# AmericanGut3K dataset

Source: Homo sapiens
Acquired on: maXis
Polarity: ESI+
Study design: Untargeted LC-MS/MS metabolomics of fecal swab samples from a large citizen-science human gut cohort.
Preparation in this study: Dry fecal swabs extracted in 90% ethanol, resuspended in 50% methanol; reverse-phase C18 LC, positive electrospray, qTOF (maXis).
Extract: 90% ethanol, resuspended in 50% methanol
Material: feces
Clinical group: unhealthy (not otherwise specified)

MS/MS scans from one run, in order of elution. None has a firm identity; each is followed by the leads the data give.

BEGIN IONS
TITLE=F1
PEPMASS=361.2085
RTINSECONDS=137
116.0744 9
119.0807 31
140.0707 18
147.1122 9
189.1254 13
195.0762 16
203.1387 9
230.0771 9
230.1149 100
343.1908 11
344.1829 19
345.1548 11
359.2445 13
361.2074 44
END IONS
Losses from the precursor: NH3 to 344.1829. Small ions: 147.1122 C6H15N2O2+, 119.0807 C4H11N2O2+. Candidate ion formulas, none certain: C15H29N4O6+, score 0.43.

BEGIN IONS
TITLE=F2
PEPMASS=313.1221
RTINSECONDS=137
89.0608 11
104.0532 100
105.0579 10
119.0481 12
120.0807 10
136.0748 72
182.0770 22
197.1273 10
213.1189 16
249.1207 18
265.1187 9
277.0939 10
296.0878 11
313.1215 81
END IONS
Best ion formula, uncertain: C14H21N2O4S+. (p = 0.58).
Annotated peaks: 104.0532: C4H10NS+; 120.0807: C8H10N+; 136.0748: C8H10NO+; 182.0770: C10H14OS+•; 265.1187: C13H17N2O4+ loss of CH4S; 313.1215: precursor
Possible structures for C14H20N2O4S [M+H]+ (probability): Methionyl-tyrosine, CSCCC(N)C(=O)NC(Cc1ccc(O)cc1)C(=O)O (38%); Tyr-Met, CSCCC(NC(=O)C(N)Cc1ccc(O)cc1)C(=O)O (8%); something else (54%)

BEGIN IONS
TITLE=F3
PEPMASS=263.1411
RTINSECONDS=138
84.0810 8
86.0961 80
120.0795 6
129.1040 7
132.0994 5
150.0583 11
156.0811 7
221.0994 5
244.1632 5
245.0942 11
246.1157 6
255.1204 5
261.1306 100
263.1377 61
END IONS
Composition C11H23N2O3S+; not identified further. This scan alone may not settle the call.
